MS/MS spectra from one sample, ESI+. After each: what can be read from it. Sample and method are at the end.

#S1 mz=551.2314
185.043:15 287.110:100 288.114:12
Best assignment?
Ion formula probably C22H40NaO14+. (p = 0.70). Observed at 108 s.
Fragment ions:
- 185.043 = C8H9O5+

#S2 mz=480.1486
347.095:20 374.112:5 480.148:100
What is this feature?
Likely amygdalin, N#CC(OC1OC(COC2OC(CO)C(O)C(O)C2O)C(O)C(O)C1O)c1ccccc1 or a close isomer (C20H27NO11, [M+Na]+). Class: Organooxygen compounds. (p = 0.87). Observed at 149 s.
Structure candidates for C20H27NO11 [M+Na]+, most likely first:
- amygdalin, N#CC(OC1OC(COC2OC(CO)C(O)C(O)C2O)C(O)C(O)C1O)c1ccccc1: 20%
- N#CC(OC1OC(CO)C(OC2OC(CO)C(O)C(O)C2O)C(O)C1O)c1ccccc1: 4%
- not listed: 76%

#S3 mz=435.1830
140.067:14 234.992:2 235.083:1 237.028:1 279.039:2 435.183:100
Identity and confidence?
Ion formula probably C17H32NaO11+. Another ion of the same compound would help confirm this. Observed at 172 s.

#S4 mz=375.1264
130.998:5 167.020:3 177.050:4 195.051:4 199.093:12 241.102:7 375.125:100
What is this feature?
C14H24NaO10+; most likely C14H24O10 as [M+Na]+. No structure assigned. Observed at 179 s.

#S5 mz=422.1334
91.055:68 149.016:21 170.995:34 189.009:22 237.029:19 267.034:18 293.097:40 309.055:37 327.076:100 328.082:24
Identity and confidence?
Ion formula probably C20H21N3NaO6+. Another ion of the same compound would help confirm this. (p = 0.73). Observed at 187 s.
Fragment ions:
- 327.076 = C20H11N2O3+
- 91.055 = C7H7+

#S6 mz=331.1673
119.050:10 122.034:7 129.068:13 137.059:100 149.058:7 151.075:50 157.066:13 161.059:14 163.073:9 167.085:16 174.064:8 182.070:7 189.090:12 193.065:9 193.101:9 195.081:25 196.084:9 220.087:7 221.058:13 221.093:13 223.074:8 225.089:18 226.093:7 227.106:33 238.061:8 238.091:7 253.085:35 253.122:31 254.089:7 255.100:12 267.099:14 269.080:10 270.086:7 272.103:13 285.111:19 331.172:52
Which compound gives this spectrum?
Likely calcium adduct ion: CaC15H28N2O2Na+. (p = 0.53). Observed at 228 s.

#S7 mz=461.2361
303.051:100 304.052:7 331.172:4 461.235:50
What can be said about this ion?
Ion formula probably C21H34N4NaO6+. Another ion of the same compound would help confirm this. Some main peaks are unassigned, so the spectrum may be mixed. Observed at 228 s.

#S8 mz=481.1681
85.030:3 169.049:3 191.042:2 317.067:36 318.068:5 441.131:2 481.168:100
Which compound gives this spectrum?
Ion formula C21H30NaO11+; adduct and structure open. Another ion of the same compound would help confirm this. Observed at 244 s.

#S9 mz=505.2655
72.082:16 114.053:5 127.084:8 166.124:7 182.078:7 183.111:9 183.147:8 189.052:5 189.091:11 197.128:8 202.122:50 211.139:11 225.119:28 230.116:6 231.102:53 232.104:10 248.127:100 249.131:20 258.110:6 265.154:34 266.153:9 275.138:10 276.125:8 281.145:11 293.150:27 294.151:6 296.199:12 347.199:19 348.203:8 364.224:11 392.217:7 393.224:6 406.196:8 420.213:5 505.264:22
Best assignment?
C25H37N4O7+; most likely C25H36N4O7 as [M+H]+. No structure assigned. (p = 0.88). Observed at 256 s.
Structure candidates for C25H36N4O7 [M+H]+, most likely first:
- CC(=O)NC(C)C(=O)NC1C(=O)NC(C(C)C)C(=O)NC(C(=O)O)Cc2ccc(cc2)OC1C(C)C (in silico): 11%
- not listed: 89%
Fragment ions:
- 505.264 = precursor
- 420.213 = C21H30N3O6+
- 406.196 = C20H28N3O6+
- 392.217 = C20H30N3O5+
- 296.199 = C20H26NO+
- 281.145 = C9H21N4O6+
- 275.138 = C15H19N2O3+
- 266.153 = C18H20NO+
- 265.154 = C14H21N2O3+
- 248.127 = C14H18NO3+
- 231.102 = C14H15O3+
- 230.116 = C14H16NO2+
- 225.119 = C6H17N4O5+
- 211.139 = C6H19N4O4+
- 202.122 = C13H16NO+
- 197.128 = C10H17N2O2+
- 189.091 = C12H13O2+
- 183.111 = C9H15N2O2+

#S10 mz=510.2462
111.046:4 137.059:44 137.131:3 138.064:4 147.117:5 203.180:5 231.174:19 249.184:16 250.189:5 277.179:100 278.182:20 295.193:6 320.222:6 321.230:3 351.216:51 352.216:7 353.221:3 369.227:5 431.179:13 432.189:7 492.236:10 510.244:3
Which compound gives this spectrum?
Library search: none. Ranked ion formulas (unconfirmed): C24H36N3O9+, score 0.12. Observed at 290 s.

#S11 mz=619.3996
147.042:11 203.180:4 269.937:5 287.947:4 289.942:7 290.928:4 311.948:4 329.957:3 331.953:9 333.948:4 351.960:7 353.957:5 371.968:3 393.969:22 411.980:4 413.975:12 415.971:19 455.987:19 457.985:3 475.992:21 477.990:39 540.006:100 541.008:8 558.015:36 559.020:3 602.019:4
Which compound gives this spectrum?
Ion formula probably C30H60NaO11+. Some main peaks are unassigned, so the spectrum may be mixed. Observed at 459 s.

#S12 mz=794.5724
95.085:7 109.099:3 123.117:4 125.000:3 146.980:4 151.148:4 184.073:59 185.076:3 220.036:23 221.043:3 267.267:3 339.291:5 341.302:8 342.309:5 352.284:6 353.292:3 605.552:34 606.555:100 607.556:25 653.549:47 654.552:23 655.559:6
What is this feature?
Ion formula probably C45H81NO8P+. Class: Glycerophospholipids. (p = 0.89). Observed at 590 s.
Fragment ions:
- 653.549 = C43H73O4+
- 352.284 = C21H38NO3+
- 341.302 = C21H41O3+
- 220.036 = C7H11NO5P+
- 184.073 = C5H15NO4P+
- 123.117 = C9H15+
- 95.085 = C7H11+

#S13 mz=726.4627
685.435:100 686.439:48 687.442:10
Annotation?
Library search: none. Ranked ion formulas (unconfirmed): C35H68NO14+, score 0.15. Observed at 708 s.

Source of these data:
Source given for the study: food metagenome
MS platform: maXis
Method: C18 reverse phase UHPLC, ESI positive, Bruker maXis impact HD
Setting: liquid
Food category: beverage_nonalcoholic
Extract: ethanol-water (9:1)
Material: beverage
Data set: GFOP - Food - Beverage - Data set 1
MassIVE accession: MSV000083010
